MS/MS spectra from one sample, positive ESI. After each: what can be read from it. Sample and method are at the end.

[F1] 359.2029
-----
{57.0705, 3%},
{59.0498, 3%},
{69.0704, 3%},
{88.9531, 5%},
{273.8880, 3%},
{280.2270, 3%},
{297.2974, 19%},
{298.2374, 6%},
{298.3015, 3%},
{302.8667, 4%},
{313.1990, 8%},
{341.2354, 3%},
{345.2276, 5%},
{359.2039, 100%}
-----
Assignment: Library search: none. Formula: undetermined. Precursor loses CH2O2 to 313.1990. Small ions: 69.0704 C5H9+, 59.0498 C3H7O+, 57.0705 C4H9+. Elutes at 39.2 min.

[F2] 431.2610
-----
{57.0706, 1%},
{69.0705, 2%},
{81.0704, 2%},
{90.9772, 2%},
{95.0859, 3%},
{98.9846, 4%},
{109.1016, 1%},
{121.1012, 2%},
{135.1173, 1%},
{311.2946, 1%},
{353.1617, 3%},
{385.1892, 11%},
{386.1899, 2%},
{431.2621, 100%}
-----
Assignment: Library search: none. Formula: undetermined. Small ions: 135.1173 C10H15+, 121.1012 C9H13+, 109.1016 C8H13+, 95.0859 C7H11+, 81.0704 C6H9+, 69.0705 C5H9+, 57.0706 C4H9+. Elutes at 39.2 min.

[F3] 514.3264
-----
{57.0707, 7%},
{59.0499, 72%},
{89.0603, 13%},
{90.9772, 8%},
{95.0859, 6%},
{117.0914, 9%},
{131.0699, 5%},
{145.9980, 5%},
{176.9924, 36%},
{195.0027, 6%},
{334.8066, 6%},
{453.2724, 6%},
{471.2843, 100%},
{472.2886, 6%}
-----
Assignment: Tentatively the lipid LPE O-20:2 (C25H50NO6P, [M+Na]+). Elutes at 39.3 min.
Peaks: m/z 57.0707 C4H9+; m/z 59.0499 C3H7O+; m/z 95.0859 C7H11+; m/z 117.0914 C6H13O2+; m/z 131.0699 C6H11O3+; m/z 145.9980 C2H6NNaO3P+; m/z 176.9924 C3H7NaO5P+; m/z 195.0027 C3H9NaO6P+; m/z 471.2843 C23H45NaO6P+

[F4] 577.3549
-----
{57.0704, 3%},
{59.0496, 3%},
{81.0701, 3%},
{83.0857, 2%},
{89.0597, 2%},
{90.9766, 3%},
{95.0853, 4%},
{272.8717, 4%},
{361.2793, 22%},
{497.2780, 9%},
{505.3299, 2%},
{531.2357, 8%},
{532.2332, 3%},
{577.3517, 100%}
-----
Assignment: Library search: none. Formula: undetermined. Small ions: 95.0853 C7H11+, 89.0597 C4H9O2+, 83.0857 C6H11+, 81.0701 C6H9+, 59.0496 C3H7O+, 57.0704 C4H9+. Elutes at 39.3 min.

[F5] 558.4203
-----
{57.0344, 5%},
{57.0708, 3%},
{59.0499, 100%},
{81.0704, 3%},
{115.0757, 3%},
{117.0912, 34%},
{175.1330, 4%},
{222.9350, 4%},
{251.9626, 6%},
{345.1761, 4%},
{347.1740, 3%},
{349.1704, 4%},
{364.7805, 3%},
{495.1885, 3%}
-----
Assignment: Tentatively PPG (9), CC(O)COC(C)COC(C)COC(C)COC(C)COC(C)COC(C)COC(C)COC(C)CO (C27H56O10, [M+NH4]+). Likely class: Organooxygen compounds. Elutes at 39.3 min.
Peaks: m/z 57.0344 C3H5O+; m/z 59.0499 C3H7O+; m/z 117.0912 C6H13O2+; m/z 175.1330 C9H19O3+; m/z 345.1761 C13H29O10+
Structure candidates for C27H56O10 [M+NH4]+, most likely first: PPG (9), CC(O)COC(C)COC(C)COC(C)COC(C)COC(C)COC(C)COC(C)COC(C)CO: 56%; not listed: 44%

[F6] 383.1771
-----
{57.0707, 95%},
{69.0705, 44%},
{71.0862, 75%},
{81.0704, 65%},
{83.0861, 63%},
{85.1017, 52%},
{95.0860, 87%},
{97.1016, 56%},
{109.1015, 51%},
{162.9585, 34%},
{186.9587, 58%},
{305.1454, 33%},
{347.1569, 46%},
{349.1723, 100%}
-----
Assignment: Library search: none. Formula: undetermined. Precursor loses 2 H2O to 347.1569. Small ions: 109.1015 C8H13+, 97.1016 C7H13+, 95.0860 C7H11+, 85.1017 C6H13+, 83.0861 C6H11+, 81.0704 C6H9+, 71.0862 C5H11+, 69.0705 C5H9+. Elutes at 39.3 min.

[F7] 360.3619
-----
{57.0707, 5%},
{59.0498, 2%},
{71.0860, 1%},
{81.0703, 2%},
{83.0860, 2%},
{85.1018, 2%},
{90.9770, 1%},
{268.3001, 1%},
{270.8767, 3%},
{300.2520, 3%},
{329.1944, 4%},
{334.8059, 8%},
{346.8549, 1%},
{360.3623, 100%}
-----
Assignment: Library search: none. Formula: undetermined. Small ions: 85.1018 C6H13+, 83.0860 C6H11+, 81.0703 C6H9+, 71.0860 C5H11+, 59.0498 C3H7O+. Elutes at 39.3 min.

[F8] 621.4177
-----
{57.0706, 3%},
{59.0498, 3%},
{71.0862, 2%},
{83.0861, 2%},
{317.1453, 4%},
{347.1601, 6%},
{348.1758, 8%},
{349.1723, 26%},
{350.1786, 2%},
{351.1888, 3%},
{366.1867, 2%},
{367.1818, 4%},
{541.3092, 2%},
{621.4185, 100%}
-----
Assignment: The ion is C30H62NaO11+. Another ion of the same compound would help confirm this. Elutes at 39.3 min.

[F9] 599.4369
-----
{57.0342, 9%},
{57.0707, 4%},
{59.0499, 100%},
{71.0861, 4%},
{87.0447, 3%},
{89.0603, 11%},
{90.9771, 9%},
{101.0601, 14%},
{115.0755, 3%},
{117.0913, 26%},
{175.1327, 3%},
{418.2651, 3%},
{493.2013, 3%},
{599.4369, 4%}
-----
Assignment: Tentatively CC(O)COC(C)COC(C)COC(C)COC(C)COCC(C)OCC(C)OCC(C)OCC(C)OCC(C)O or a related isomer (C30H62O11, [M+H]+). Likely class: Organooxygen compounds. Elutes at 39.3 min.
Peaks: m/z 57.0342 C3H5O+; m/z 57.0707 C4H9+; m/z 59.0499 C3H7O+; m/z 89.0603 C4H9O2+; m/z 101.0601 C5H9O2+; m/z 117.0913 C6H13O2+; m/z 599.4369 C30H63O11+ precursor
Structure candidates for C30H62O11 [M+H]+, most likely first: PPG (10), CC(O)COC(C)COC(C)COC(C)COC(C)COC(C)COC(C)COC(C)COC(C)COC(C)CO: 30%; CC(O)COC(C)COC(C)COC(C)COC(C)COCC(C)OCC(C)OCC(C)OCC(C)OCC(C)O: 13%; not listed: 57%

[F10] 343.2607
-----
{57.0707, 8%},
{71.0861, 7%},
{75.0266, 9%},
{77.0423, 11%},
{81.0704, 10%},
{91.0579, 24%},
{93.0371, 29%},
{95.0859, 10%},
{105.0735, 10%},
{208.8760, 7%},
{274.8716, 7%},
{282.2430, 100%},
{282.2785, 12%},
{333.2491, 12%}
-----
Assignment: Best ion formula, uncertain: C18H35N2O4+. Elutes at 39.3 min.
Peaks: m/z 57.0707 C4H9+; m/z 71.0861 C5H11+; m/z 81.0704 C6H9+; m/z 95.0859 C7H11+; m/z 282.2430 C17H32NO2+

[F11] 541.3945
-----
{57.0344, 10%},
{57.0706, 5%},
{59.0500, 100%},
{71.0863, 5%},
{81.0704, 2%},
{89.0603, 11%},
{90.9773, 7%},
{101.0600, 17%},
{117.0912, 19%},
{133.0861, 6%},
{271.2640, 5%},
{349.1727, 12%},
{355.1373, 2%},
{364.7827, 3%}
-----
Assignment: Tentatively PPG (9), CC(O)COC(C)COC(C)COC(C)COC(C)COC(C)COC(C)COC(C)COC(C)CO (C27H56O10, [M+H]+). Likely class: Organooxygen compounds. Elutes at 39.3 min.
Peaks: m/z 57.0344 C3H5O+; m/z 57.0706 C4H9+; m/z 59.0500 C3H7O+; m/z 71.0863 C5H11+; m/z 89.0603 C4H9O2+; m/z 101.0600 C5H9O2+; m/z 117.0912 C6H13O2+; m/z 133.0861 C6H13O3+; m/z 271.2640 C17H35O2+
Structure candidates for C27H56O10 [M+H]+, most likely first: PPG (9), CC(O)COC(C)COC(C)COC(C)COC(C)COC(C)COC(C)COC(C)COC(C)CO: 61%; not listed: 39%

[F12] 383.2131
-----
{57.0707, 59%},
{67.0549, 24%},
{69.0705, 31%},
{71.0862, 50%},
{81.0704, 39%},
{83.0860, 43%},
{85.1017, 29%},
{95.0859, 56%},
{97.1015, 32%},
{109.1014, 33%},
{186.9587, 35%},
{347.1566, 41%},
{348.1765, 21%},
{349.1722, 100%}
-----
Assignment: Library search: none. Formula: undetermined. Precursor loses H2O + NH3 to 348.1765. Small ions: 109.1014 C8H13+, 97.1015 C7H13+, 95.0859 C7H11+, 85.1017 C6H13+, 83.0860 C6H11+, 81.0704 C6H9+, 71.0862 C5H11+, 69.0705 C5H9+, 67.0549 C5H7+. Elutes at 39.4 min.

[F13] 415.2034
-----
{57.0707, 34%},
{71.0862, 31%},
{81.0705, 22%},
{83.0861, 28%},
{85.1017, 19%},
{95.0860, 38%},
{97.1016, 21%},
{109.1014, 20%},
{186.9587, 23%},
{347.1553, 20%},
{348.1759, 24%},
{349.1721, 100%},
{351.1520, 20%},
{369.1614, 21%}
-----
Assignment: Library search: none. Formula: undetermined. Small ions: 109.1014 C8H13+, 97.1016 C7H13+, 95.0860 C7H11+, 85.1017 C6H13+, 83.0861 C6H11+, 81.0705 C6H9+, 71.0862 C5H11+. Elutes at 39.4 min.

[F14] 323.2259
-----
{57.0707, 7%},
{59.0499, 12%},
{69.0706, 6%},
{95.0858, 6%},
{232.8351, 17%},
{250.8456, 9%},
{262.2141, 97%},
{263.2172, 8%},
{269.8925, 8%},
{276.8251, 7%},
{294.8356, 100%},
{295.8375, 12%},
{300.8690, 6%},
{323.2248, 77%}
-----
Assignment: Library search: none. Formula: undetermined. Small ions: 95.0858 C7H11+, 69.0706 C5H9+. Elutes at 39.4 min.

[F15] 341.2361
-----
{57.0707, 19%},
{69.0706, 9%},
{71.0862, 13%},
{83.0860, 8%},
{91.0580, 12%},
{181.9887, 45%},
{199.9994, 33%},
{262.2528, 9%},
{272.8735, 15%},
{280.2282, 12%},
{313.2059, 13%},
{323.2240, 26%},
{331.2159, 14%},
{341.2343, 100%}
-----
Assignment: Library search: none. Formula: undetermined. Precursor loses C2H4 to 313.2059. Small ions: 83.0860 C6H11+, 71.0862 C5H11+, 69.0706 C5H9+. Elutes at 39.5 min.

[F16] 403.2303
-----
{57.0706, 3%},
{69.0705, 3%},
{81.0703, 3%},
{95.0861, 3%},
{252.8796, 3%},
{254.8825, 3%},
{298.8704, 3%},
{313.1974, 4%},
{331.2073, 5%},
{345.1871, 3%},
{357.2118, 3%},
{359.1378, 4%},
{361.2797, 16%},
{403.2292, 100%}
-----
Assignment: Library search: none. Formula: undetermined. Small ions: 95.0861 C7H11+, 81.0703 C6H9+, 69.0705 C5H9+. Elutes at 39.5 min.

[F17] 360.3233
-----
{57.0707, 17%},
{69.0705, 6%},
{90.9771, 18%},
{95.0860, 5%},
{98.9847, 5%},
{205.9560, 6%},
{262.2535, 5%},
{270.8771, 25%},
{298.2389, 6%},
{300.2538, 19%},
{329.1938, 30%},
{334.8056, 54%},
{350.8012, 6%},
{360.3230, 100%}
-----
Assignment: Best ion formula, uncertain: C22H43NNaO+. Another ion of the same compound would help confirm this. Elutes at 39.5 min.

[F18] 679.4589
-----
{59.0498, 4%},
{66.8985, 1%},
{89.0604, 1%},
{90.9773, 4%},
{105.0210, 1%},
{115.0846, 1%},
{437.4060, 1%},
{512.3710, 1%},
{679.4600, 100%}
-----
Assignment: The ion is C33H68NaO12+. Another ion of the same compound would help confirm this. Elutes at 39.5 min.

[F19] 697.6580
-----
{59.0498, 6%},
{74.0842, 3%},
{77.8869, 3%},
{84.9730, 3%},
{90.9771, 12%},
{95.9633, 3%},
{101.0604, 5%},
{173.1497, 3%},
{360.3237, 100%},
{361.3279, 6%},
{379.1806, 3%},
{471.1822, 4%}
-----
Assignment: Best ion formula, uncertain: C44H86N2NaO2+. Elutes at 39.5 min.
Peaks: m/z 59.0498 C3H7O+; m/z 101.0604 C5H9O2+; m/z 360.3237 C22H43NNaO+

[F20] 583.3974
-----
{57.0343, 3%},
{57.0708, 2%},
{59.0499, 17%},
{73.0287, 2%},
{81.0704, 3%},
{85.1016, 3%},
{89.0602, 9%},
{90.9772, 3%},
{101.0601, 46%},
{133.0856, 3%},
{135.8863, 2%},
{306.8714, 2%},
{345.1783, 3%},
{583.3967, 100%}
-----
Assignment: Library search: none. Formula: undetermined. Small ions: 101.0601 C5H9O2+, 89.0602 C4H9O2+, 85.1016 C6H13+, 81.0704 C6H9+. Elutes at 39.5 min.

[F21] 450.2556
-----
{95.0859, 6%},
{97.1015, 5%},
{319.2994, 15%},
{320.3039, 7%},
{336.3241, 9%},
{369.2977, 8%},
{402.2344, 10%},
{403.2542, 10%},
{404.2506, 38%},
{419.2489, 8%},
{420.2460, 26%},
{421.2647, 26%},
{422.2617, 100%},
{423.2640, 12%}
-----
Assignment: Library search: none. Formula: undetermined. Precursor loses CO to 422.2617, CH2O to 420.2460, CH2O2 to 404.2506. Small ions: 97.1015 C7H13+, 95.0859 C7H11+. Elutes at 39.6 min.

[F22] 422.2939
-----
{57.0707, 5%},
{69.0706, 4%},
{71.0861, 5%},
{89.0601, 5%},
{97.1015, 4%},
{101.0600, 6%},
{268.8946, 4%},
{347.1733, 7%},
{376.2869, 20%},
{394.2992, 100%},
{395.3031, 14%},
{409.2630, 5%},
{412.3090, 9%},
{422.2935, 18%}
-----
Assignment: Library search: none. Ranked ion formulas (unconfirmed): C21H44NO5S+ 0.34. Precursor loses CO to 394.2992. Small ions: 101.0600 C5H9O2+, 89.0601 C4H9O2+. Elutes at 39.6 min.

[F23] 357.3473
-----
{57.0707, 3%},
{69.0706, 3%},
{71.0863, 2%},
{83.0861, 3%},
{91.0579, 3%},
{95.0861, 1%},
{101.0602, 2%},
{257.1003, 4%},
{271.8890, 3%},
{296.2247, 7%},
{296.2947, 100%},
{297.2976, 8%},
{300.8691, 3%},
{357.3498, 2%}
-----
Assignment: Best ion formula, uncertain: C21H45N2O2+. Elutes at 39.6 min.
Peaks: m/z 296.2947 C19H38NO+; m/z 357.3498 C21H45N2O2+ precursor
Structure candidates for C21H44N2O2 [M+H]+, most likely first: 3-(hexadecanoylamino)-N,N-dimethylpropan-1-amine oxide, CCCCCCCCCCCCCCCC(=O)NCCC[N+](C)(C)[O-]: 25%; not listed: 75%

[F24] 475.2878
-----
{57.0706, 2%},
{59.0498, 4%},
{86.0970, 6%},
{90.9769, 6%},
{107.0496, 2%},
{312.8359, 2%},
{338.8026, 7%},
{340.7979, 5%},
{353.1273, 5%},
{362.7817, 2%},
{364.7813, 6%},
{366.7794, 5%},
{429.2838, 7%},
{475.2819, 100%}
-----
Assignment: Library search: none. Formula: undetermined. Precursor loses CH2O2 to 429.2838. Small ions: 107.0496 C7H7O+, 86.0970 C5H12N+, 59.0498 C3H7O+, 57.0706 C4H9+. Elutes at 39.6 min.

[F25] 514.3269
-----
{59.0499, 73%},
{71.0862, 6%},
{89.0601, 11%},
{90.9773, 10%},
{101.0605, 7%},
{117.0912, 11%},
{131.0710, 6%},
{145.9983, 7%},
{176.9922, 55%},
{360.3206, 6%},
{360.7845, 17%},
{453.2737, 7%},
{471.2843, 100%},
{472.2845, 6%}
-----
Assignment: Tentatively the lipid LPE O-20:2 (C25H50NO6P, [M+Na]+). Elutes at 39.6 min.
Peaks: m/z 59.0499 C3H7O+; m/z 71.0862 C5H11+; m/z 101.0605 C5H9O2+; m/z 117.0912 C6H13O2+; m/z 131.0710 C6H11O3+; m/z 145.9983 C2H6NNaO3P+; m/z 176.9922 C3H7NaO5P+; m/z 453.2737 C23H43NaO5P+; m/z 471.2843 C23H45NaO6P+

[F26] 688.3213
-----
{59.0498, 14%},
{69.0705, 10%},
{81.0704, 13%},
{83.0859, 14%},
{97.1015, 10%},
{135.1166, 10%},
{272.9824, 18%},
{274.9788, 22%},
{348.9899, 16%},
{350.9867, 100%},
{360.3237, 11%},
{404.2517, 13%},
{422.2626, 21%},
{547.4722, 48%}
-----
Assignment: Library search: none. Formula: undetermined. Small ions: 97.1015 C7H13+, 83.0859 C6H11+, 81.0704 C6H9+, 69.0705 C5H9+, 59.0498 C3H7O+. Elutes at 39.6 min.

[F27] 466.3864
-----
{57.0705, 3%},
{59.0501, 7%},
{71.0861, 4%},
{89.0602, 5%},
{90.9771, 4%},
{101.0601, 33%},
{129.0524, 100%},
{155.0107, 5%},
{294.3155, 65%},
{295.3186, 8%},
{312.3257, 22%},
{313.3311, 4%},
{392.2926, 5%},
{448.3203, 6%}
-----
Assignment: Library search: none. Formula: undetermined. Small ions: 101.0601 C5H9O2+. Elutes at 39.6 min.

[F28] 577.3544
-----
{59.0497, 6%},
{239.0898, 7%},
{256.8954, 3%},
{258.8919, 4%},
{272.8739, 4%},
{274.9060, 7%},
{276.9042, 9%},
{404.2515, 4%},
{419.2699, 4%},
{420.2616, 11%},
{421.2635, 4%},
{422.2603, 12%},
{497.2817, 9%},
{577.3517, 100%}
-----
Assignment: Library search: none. Formula: undetermined. Small ions: 59.0497 C3H7O+. Elutes at 39.7 min.

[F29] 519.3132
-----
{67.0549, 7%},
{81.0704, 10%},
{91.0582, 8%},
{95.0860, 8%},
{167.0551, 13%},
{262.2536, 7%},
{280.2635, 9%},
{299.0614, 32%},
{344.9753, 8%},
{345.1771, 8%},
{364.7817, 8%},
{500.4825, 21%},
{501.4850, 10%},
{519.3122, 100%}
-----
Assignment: Likely siloxane background ion. This scan alone may not settle the call. Elutes at 39.7 min.

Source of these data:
Source: Bathymodiolus gladius
Mass spectrometer: Q Exactive
Preparation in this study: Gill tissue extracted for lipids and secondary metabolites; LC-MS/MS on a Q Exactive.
Sample: material: gill tissue
Project: Bathymodiolus comp
Keywords: metabolomics
Repository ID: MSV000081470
